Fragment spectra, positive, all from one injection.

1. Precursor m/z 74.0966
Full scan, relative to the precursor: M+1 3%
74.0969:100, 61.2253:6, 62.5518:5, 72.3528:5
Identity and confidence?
Tentative composition C4H12N+. This scan alone may not settle the call. RT 22.5 min. Collision energy 35.

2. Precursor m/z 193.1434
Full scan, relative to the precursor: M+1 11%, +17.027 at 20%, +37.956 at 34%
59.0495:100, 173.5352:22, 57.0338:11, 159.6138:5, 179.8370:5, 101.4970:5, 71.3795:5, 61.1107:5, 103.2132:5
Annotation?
Ion formula C9H21O4+; adduct and structure open. Estimated probability 0.99. RT 22.5 min. Collision energy 35.
Peak assignments: 57.0338 C3H5O+; 59.0495 C3H7O+
Structure candidates for C9H20O4 [M+H]+, most likely first: 2-[2-(2-hydroxypropoxy)propoxy]propan-1-ol, CC(O)COC(C)COC(C)CO 30%; CC(CO)OCCCOCCCO (in silico) 3%; something else 67%

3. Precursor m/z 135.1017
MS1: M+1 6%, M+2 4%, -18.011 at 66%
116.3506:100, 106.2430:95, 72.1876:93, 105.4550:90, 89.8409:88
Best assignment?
Ion formula C6H15O3+; adduct and structure open. This scan alone may not settle the call. Some main peaks are unassigned, so the spectrum may be mixed. RT 22.5 min. Collision energy 35.

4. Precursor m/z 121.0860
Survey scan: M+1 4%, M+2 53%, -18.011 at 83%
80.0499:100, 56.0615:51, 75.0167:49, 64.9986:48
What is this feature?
C5H13O3+; most likely C5H12O3 as [M+H]+. No structure assigned. Some main peaks are unassigned, so the spectrum may be mixed. RT 22.5 min. Collision energy 35.

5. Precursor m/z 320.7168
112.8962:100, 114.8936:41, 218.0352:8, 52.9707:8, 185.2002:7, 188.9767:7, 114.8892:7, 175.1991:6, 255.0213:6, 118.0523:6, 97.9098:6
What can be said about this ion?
Reads as inorganic or metal-containing ion. This scan alone may not settle the call. Estimated probability 0.78. RT 22.5 min. Collision energy 35.

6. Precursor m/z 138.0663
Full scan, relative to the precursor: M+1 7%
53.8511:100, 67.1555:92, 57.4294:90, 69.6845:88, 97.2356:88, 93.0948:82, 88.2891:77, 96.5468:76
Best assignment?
Ion formula C6H8N3O+; adduct and structure open. This scan alone may not settle the call. Some main peaks are unassigned, so the spectrum may be mixed. RT 22.5 min. Collision energy 35.

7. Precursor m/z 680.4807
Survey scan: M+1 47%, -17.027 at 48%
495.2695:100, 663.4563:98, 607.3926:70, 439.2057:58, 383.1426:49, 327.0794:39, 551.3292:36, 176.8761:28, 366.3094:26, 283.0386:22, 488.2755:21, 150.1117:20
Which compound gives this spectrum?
[M+NH4]+ of C42H63O4P, probably Tris(2,4-di-tert-butylphenyl)phosphate, CC(C)(C)c1ccc(OP(=O)(Oc2ccc(C(C)(C)C)cc2C(C)(C)C)Oc2ccc(C(C)(C)C)cc2C(C)(C)C)c(C(C)(C)C)c1. Likely class: Organic phosphoric acids and derivatives. Estimated probability 0.81. RT 22.5 min. Collision energy 35.
Peak assignments: 327.0794 C18H16O4P+; 383.1426 C22H24O4P+; 439.2057 C26H32O4P+; 495.2695 C30H40O4P+; 551.3292 C34H48O4P+; 607.3926 C38H56O4P+; 663.4563 C42H64O4P+
Structure candidates for C42H63O4P [M+NH4]+, most likely first: Tris(2,4-di-tert-butylphenyl)phosphate, CC(C)(C)c1ccc(OP(=O)(Oc2ccc(C(C)(C)C)cc2C(C)(C)C)Oc2ccc(C(C)(C)C)cc2C(C)(C)C)c(C(C)(C)C)c1 81%; something else 19%

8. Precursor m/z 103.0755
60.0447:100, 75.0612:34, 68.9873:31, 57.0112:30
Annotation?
C5H11O2+; most likely C5H10O2 as [M+H]+. No structure assigned. Some main peaks are unassigned, so the spectrum may be mixed. RT 22.5 min. Collision energy 35.

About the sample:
Organism: Vibrio cholerae
Mass spectrometer: Thermo Fusion Orbitrap
Study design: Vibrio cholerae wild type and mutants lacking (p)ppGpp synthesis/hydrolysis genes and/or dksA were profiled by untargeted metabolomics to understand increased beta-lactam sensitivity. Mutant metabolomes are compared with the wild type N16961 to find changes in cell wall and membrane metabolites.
Strain: N16961 background
Material: bacterial cells
Method: hilic pos
Run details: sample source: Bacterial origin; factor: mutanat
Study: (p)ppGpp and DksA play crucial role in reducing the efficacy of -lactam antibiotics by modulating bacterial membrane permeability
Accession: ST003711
